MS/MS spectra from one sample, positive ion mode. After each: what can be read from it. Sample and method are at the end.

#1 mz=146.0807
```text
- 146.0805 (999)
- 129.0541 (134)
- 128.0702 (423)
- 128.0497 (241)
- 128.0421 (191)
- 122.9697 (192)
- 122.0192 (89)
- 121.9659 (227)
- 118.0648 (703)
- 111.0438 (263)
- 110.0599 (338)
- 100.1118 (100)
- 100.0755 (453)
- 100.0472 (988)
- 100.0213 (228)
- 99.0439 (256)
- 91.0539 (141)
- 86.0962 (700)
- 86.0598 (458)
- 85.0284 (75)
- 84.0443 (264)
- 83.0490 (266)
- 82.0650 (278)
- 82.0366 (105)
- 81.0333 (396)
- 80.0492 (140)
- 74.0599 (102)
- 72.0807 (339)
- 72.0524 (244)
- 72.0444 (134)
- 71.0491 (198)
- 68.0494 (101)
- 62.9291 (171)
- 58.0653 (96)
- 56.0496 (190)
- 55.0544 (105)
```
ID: Ion formula probably C6H12NO3+. Confidence 0.75. Eluted at 394 s.
Peak assignments: 55.0544 = C4H7+ (C2H5NO3 lost) | 56.0496 = C3H6N+ (C3H6O3 lost) | 58.0653 = C3H8N+ (C3H4O3 lost) | 68.0494 = C4H6N+ (C2H6O3 lost) | 71.0491 = C4H7O+ (C2H5NO2 lost) | 72.0444 = C3H6NO+ (C3H6O2 lost) | 72.0807 = C4H10N+ (C2H2O3 lost) | 74.0599 = C3H8NO+ (C3H4O2 lost) | 80.0492 = C5H6N+ (CH6O3 lost) | 81.0333 = C5H5O+ (CH7NO2 lost) | 82.0650 = C5H8N+ (CH2O2 + H2O lost) | 83.0490 = C5H7O+ (CH5NO2 lost) | 84.0443 = C4H6NO+ (C2H6O2 lost) | 85.0284 = C4H5O2+ (C2H7NO lost) | 86.0598 = C4H8NO+ (C2H4O2 lost) | 99.0439 = C5H7O2+ (CH5NO lost) | 100.0755 = C5H10NO+ (CH2O2 lost) | 110.0599 = C6H8NO+ (2 H2O lost) | 111.0438 = C6H7O2+ (H2O + NH3 lost) | 128.0702 = C6H10NO2+ (H2O lost) | 129.0541 = C6H9O3+ (NH3 lost) | 146.0805 = C6H12NO3+ (precursor)

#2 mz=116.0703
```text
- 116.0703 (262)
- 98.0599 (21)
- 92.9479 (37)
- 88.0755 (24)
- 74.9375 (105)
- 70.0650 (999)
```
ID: [M+H]+ of C5H9NO2, probably Proline, O=C(O)C1CCCN1. Class: Carboxylic acids and derivatives. Confidence 0.79. Eluted at 406 s.
Peak assignments: 70.0650 = C4H8N+ pyrrolinium (proline/pyrrolidine immonium) | 116.0703 = C5H10NO2+ (precursor)
Chance of each structure for C5H9NO2 [M+H]+: Proline, O=C(O)C1CCCN1 0.79 | other 0.21

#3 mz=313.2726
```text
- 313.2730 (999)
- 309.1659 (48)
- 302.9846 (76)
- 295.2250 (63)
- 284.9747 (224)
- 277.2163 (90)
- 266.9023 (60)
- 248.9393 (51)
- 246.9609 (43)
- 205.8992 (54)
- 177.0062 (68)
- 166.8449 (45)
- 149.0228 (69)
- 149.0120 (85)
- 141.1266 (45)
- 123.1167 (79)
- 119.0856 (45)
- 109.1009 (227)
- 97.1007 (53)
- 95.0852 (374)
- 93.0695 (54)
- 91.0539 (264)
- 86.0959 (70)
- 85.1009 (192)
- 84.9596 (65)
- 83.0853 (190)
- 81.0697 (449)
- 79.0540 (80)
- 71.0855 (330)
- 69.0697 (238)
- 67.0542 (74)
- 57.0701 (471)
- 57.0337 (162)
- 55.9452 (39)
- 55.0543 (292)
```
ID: Small ions: 141.1266 C9H17O+, 123.1167 C9H15+, 109.1009 C8H13+, 97.1007 C7H13+, 95.0852 C7H11+, 93.0695 C7H9+, 91.0539 C7H7+, 86.0959 C5H12N+, 85.1009 C6H13+, 83.0853 C6H11+, 81.0697 C6H9+, 79.0540 C6H7+, 71.0855 C5H11+, 69.0697 C5H9+, 67.0542 C5H7+, 57.0701 C4H9+, 57.0337 C3H5O+, 55.0543 C4H7+. Often a marker: 91.0539 (benzyl or tropylium); isomers are possible. Formula: undetermined. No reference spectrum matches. Eluted at 427 s.

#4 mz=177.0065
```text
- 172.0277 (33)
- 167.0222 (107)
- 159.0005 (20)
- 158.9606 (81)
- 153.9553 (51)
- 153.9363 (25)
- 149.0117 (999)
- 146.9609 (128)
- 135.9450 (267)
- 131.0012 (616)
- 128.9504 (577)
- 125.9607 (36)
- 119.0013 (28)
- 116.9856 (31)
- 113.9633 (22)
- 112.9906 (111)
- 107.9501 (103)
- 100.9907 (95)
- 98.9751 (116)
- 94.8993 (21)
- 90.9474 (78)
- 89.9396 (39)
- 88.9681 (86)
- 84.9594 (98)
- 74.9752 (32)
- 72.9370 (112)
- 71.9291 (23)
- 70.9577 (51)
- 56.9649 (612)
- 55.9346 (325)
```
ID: Likely inorganic or metal-containing ion. Confidence 0.80. Eluted at 425 s.

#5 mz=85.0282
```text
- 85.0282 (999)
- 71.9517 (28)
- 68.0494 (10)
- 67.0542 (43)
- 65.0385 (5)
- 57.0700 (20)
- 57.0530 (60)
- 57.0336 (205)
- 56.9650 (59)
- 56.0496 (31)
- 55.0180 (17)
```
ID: Composition C4H5O2+; not identified further. Possibly formed in the source. Eluted at 427 s.

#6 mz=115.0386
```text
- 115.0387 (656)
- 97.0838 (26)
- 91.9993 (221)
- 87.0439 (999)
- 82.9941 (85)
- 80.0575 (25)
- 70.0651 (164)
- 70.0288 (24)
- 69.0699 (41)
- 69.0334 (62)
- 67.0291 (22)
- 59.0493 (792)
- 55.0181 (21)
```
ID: Mass differences fit CO to 87.0439. Small ions: 87.0439 C4H7O2+, 69.0334 C4H5O+, 59.0493 C3H7O+. Formula: undetermined. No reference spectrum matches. Eluted at 359 s.

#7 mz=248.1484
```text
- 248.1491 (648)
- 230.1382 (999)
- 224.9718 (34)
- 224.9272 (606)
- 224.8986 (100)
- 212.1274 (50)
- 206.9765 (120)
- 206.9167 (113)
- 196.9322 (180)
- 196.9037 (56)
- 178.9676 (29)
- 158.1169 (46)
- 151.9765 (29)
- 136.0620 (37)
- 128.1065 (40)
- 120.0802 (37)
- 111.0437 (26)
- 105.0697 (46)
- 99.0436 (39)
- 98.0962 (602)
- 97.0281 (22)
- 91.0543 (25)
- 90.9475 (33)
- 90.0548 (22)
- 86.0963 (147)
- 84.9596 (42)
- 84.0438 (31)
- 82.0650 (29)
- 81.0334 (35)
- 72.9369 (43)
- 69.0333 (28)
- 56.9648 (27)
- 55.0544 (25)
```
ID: Ion C11H22NO5+, likely [M+H]+ of C11H21NO5; structure open. Confidence 0.88. Eluted at 434 s.
Peak assignments: 86.0963 = C5H12N+ | 98.0962 = C6H12N+ | 105.0697 = C8H9+ | 128.1065 = C7H14NO+ | 158.1169 = C8H16NO2+ (C3H6O3 lost) | 212.1274 = C11H18NO3+ (2 H2O lost) | 230.1382 = C11H20NO4+ (H2O lost) | 248.1491 = C11H22NO5+ (precursor)
Chance of each structure for C11H21NO5 [M+H]+: OCC1OC(O)(CN2CCCCC2)C(O)C1O 0.28 | 2-(piperidin-1-ylmethyl)oxane-2,3,4,5-tetrol, OC1COC(O)(CN2CCCCC2)C(O)C1O 0.12 | OCC1(O)OC(CN2CCCCC2)C(O)C1O 0.06 | OC1OC(CN2CCCCC2)C(O)C(O)C1O (in silico) 0.04 | other 0.50

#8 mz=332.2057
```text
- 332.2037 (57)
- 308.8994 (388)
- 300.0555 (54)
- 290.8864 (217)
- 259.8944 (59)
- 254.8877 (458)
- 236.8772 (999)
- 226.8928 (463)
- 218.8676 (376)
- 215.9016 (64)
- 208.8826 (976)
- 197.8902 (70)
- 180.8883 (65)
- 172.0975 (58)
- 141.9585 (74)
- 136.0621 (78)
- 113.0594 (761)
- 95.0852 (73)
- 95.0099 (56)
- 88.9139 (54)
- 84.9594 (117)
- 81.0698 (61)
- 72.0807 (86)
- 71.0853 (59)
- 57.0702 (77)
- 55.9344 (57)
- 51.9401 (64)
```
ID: Small ions: 113.0594 C6H9O2+, 95.0852 C7H11+, 81.0698 C6H9+, 72.0807 C4H10N+, 71.0853 C5H11+, 57.0702 C4H9+. Formula: undetermined. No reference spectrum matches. Eluted at 391 s.

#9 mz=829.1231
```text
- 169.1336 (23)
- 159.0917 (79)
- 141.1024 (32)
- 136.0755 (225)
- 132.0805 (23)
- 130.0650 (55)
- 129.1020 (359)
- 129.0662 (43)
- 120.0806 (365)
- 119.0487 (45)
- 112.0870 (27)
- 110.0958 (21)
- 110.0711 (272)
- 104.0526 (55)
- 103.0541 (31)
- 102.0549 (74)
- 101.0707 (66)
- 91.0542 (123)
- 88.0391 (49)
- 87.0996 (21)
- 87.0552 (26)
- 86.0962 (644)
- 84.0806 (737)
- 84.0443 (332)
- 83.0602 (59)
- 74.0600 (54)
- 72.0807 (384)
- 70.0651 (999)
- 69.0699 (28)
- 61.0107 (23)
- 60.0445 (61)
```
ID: Small ions: 159.0917 C10H11N2+, 136.0755 C8H10NO+, 130.0650 C9H8N+, 129.1020 C6H13N2O+, 120.0806 C8H10N+, 110.0711 C5H8N3+, 102.0549 C4H8NO2+, 101.0707 C4H9N2O+, 91.0542 C7H7+, 86.0962 C5H12N+, 84.0806 C5H10N+, 84.0443 C4H6NO+, 83.0602 C4H7N2+, 74.0600 C3H8NO+, 72.0807 C4H10N+, 70.0651 C4H8N+, 60.0445 C2H6NO+. Often a marker: 136.0755 (tyrosine immonium), 120.0806 (phenylalanine immonium), 110.0711 (histidine immonium); isomers are possible. Formula: undetermined. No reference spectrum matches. Eluted at 357 s.

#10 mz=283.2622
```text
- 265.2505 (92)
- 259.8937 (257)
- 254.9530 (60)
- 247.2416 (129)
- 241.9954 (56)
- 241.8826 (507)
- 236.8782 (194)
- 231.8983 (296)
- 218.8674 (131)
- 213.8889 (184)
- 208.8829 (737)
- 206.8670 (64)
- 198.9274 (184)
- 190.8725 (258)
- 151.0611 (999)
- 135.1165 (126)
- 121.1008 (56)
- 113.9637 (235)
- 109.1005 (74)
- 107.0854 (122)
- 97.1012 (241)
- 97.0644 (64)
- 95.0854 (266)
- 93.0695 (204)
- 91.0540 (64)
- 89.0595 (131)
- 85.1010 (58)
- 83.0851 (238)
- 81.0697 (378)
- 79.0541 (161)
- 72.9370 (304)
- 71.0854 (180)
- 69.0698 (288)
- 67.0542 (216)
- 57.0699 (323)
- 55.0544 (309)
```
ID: Composition C18H35O2+; not identified further. This scan alone may not settle the call. Some main peaks are unassigned, so the spectrum may be mixed. Eluted at 401 s.

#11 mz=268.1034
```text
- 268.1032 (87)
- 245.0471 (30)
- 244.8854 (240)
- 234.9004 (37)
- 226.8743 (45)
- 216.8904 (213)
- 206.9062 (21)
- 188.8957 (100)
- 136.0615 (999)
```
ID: Likely Adenosine, Nc1ncnc2c1ncn2C1OC(CO)C(O)C1O or a close isomer (C10H13N5O4, [M+H]+). Class: Purine nucleosides. Confidence 0.74. Eluted at 413 s.
Peak assignments: 136.0615 = C5H6N5+ | 268.1032 = C10H14N5O4+ (precursor)
Chance of each structure for C10H13N5O4 [M+H]+: Adenosine, Nc1ncnc2c1ncn2C1OC(CO)C(O)C1O 0.39 | other 0.61

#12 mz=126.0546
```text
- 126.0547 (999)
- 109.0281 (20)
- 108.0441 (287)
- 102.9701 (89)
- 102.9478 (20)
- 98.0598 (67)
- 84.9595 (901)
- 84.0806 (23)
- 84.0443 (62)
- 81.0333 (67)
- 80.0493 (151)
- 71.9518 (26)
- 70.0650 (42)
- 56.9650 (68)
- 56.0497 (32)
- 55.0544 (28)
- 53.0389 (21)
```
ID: Ion C6H8NO2+, likely [M+H]+ of C6H7NO2; structure open. Eluted at 417 s.

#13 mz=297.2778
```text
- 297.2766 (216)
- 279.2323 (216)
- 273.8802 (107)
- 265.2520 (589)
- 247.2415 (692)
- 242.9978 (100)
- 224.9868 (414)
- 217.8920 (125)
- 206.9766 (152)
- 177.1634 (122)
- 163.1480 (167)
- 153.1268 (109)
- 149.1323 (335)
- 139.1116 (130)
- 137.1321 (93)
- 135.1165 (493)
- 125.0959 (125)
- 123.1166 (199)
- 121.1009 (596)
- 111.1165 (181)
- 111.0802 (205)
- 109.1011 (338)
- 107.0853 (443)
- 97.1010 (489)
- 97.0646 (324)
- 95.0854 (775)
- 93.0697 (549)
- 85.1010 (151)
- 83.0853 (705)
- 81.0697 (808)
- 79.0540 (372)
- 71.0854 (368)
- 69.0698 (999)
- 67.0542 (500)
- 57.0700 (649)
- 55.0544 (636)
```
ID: Tentatively the lipid FA 18:1 methyl ester (C19H36O2, [M+H]+). Confidence 0.65. Eluted at 411 s.
Peak assignments: 55.0544 = C4H7+ | 57.0700 = C4H9+ | 67.0542 = C5H7+ | 69.0698 = C5H9+ | 71.0854 = C5H11+ | 79.0540 = C6H7+ | 81.0697 = C6H9+ | 83.0853 = C6H11+ | 85.1010 = C6H13+ | 93.0697 = C7H9+ | 95.0854 = C7H11+ | 97.0646 = C6H9O+ | 97.1010 = C7H13+ | 107.0853 = C8H11+ | 109.1011 = C8H13+ | 111.0802 = C7H11O+ | 111.1165 = C8H15+ | 121.1009 = C9H13+ | 123.1166 = C9H15+ | 125.0959 = C8H13O+ | 135.1165 = C10H15+ | 137.1321 = C10H17+ | 139.1116 = C9H15O+ | 149.1323 = C11H17+ | 153.1268 = C10H17O+ | 163.1480 = C12H19+ | 247.2415 = C18H31+ (CH6O2 lost) | 265.2520 = C18H33O+ (CH4O lost) | 297.2766 = C19H37O2+ (precursor)

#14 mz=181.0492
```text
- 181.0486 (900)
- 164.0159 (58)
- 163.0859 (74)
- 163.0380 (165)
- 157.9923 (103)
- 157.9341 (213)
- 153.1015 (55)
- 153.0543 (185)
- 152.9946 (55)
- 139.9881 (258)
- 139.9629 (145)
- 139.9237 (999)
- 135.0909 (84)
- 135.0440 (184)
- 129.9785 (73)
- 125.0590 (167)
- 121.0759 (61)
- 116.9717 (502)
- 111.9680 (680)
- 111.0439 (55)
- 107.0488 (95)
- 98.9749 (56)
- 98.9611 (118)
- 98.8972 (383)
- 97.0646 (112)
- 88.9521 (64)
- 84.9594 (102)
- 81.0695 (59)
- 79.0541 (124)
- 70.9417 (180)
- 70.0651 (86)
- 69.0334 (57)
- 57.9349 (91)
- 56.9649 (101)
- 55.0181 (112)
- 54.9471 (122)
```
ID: Ion formula probably C9H9O4+. Some main peaks are unassigned, so the spectrum may be mixed. Eluted at 362 s.

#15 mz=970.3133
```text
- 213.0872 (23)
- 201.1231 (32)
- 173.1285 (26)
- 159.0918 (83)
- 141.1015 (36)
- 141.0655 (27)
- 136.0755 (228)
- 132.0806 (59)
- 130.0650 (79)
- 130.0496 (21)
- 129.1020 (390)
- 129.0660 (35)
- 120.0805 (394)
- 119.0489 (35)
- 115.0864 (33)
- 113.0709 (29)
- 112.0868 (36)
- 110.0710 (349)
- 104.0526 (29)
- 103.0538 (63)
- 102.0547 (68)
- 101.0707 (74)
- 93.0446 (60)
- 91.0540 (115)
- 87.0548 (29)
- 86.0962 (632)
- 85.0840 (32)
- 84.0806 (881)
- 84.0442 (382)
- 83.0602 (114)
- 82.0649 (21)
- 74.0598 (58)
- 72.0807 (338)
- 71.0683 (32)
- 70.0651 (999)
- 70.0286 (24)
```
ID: Small ions: 159.0918 C10H11N2+, 136.0755 C8H10NO+, 132.0806 C9H10N+, 130.0650 C9H8N+, 129.1020 C6H13N2O+, 120.0805 C8H10N+, 110.0710 C5H8N3+, 103.0538 C8H7+, 102.0547 C4H8NO2+, 101.0707 C4H9N2O+, 93.0446 C5H5N2+, 91.0540 C7H7+, 86.0962 C5H12N+, 84.0806 C5H10N+, 84.0442 C4H6NO+, 83.0602 C4H7N2+, 74.0598 C3H8NO+, 72.0807 C4H10N+, 70.0651 C4H8N+. Often a marker: 136.0755 (tyrosine immonium), 120.0805 (phenylalanine immonium), 110.0710 (histidine immonium); isomers are possible. Formula: undetermined. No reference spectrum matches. Eluted at 357 s.

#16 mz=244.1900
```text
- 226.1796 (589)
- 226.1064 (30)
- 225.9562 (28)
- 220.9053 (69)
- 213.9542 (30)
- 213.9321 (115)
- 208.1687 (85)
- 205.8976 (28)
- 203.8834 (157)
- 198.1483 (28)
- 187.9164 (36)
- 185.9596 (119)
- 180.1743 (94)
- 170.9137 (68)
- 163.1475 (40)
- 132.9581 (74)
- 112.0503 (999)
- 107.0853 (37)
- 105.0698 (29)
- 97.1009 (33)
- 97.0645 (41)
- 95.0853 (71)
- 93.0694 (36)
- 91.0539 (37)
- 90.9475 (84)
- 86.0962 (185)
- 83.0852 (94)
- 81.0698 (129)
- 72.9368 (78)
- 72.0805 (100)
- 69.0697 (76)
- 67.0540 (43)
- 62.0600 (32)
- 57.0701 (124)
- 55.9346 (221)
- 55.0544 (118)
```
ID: Ion C13H26NO3+, likely [M+H]+ of C13H25NO3; structure open. Some main peaks are unassigned, so the spectrum may be mixed. Eluted at 415 s.

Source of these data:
Species: Mus musculus
Acquired on: Q Exactive
Health: uninfected
Stomach position: middle
Method: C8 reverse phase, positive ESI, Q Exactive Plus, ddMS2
Time: 89 days
Material: stomach tissue
Data set: Mice GIMap Stomach Positive
Repository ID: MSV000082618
